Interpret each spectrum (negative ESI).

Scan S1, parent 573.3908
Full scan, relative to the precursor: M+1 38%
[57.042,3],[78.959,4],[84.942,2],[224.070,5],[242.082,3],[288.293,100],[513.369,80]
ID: Mass differences fit C2H4O2 to 513.369. Candidate ion formulas, none certain: C33H53N2O6- (score 0.33, explains 82%). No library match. Eluted at 2.0 min. Energy setting: 30.

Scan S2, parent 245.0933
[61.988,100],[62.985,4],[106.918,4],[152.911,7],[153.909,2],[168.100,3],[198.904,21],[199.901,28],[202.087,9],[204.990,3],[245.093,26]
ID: Best ion formula, uncertain: C13H13N2O3-. Estimated probability 0.90. The spectrum may be mixed. Eluted at 2.0 min. Energy setting: 30.

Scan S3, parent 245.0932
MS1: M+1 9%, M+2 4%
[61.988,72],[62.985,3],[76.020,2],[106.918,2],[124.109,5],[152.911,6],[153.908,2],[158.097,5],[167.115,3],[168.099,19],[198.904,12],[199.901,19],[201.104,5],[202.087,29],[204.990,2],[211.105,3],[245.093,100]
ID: Mass differences fit HNCO to 202.087. Best ion formula, uncertain: C13H13N2O3-. This scan alone may not settle the call. Estimated probability 0.88. Eluted at 1.9 min. Energy setting: 30.

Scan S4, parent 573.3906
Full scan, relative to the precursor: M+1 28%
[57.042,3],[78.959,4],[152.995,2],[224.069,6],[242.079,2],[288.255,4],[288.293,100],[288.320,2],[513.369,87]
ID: Mass differences fit C2H4O2 to 513.369. Candidate ion formulas, none certain: C31H58O7P- (score 0.75, explains 83%); C33H53N2O6- (score 0.22, explains 78%). Top candidate: [M-H]- of C31H59O7P. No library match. Eluted at 2.0 min. Energy setting: 30.

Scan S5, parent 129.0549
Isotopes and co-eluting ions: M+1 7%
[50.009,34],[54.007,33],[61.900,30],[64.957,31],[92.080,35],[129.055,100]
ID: Best ion formula, uncertain: C6H9O3-. Much of the strong signal is not assigned to this ion. Eluted at 2.0 min. Energy setting: 30.

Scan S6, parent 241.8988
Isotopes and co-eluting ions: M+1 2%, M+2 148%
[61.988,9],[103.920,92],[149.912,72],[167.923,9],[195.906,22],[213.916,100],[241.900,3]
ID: Reads as inorganic or metal-containing ion. Estimated probability 0.80. Eluted at 1.9 min. Energy setting: 30.

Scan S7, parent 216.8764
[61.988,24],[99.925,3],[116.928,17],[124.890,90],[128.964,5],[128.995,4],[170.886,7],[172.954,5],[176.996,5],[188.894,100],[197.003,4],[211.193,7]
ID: Reads as inorganic or metal-containing ion. Estimated probability 0.80. Eluted at 2.0 min. Energy setting: 30.

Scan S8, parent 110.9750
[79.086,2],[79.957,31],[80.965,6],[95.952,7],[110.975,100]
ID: Reads as inorganic or metal-containing ion. Estimated probability 0.80. Eluted at 2.0 min. Energy setting: 30.

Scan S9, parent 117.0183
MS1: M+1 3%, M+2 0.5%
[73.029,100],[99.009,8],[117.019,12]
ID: Mass differences fit CO2 to 73.029. Fragments: 99.009 C4H3O3-, 73.029 C3H5O2-. Likely Succinic acid, O=C(O)CCC(=O)O (C4H6O4, [M-H]-). Estimated probability 0.78. Eluted at 2.0 min. Energy setting: 30.
Candidates for C4H6O4 [M-H]-, with the chance of each: Succinic acid, O=C(O)CCC(=O)O 0.78 | none of these 0.22

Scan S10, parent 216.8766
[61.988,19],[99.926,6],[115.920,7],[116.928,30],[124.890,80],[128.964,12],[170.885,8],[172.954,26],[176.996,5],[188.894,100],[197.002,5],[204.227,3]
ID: Reads as inorganic or metal-containing ion. Estimated probability 0.80. Eluted at 1.9 min. Energy setting: 30.

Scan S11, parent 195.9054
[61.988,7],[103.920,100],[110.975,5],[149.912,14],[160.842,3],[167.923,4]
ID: Reads as inorganic or metal-containing ion. Estimated probability 0.80. Eluted at 1.9 min. Energy setting: 30.

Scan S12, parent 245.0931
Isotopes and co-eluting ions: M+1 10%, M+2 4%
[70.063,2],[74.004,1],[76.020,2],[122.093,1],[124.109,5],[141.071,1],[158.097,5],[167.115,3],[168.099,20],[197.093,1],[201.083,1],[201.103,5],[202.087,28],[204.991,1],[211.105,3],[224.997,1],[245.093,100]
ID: Mass differences fit HNCO to 202.087, CO2 to 201.103. Fragments: 202.087 C12H12NO2-, 201.103 C12H13N2O-, 158.097 C11H12N-, 141.071 C11H9-. Likely formula C13H14N2O3 ([M-H]-, ion C13H13N2O3-). Estimated probability 0.82. Eluted at 1.9 min. Energy setting: 30.

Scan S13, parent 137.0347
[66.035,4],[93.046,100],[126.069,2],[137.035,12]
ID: Mass differences fit CO2 to 93.046. Peaks explained: 93.046 C5H5N2-, 66.035 C4H4N-. Best ion formula, uncertain: C6H5N2O2-. Estimated probability 0.55. Eluted at 2.0 min. Energy setting: 30.
Candidates for C6H6N2O2 [M-H]-, with the chance of each: 2-aminonicotinic acid, Nc1ncccc1C(=O)O 0.31 | none of these 0.69

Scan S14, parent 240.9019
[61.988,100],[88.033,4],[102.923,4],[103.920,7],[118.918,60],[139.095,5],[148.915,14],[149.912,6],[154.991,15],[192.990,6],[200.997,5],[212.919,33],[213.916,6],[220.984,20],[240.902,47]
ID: Reads as inorganic or metal-containing ion. Estimated probability 0.80. Eluted at 1.9 min. Energy setting: 30.

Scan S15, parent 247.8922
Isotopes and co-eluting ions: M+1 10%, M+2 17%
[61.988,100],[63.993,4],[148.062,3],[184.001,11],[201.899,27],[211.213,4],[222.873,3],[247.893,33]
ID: Reads as inorganic or metal-containing ion. Estimated probability 0.80. Eluted at 1.9 min. Energy setting: 30.

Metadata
Acquired on: Thermo Q Exactive HF hybrid Orbitrap
Run type: pooled QC
Sample metadata: material: HEK cells; chromatography: HILIC; XBridge BEH Amide (100 x 2.1mm,2.5um)
Data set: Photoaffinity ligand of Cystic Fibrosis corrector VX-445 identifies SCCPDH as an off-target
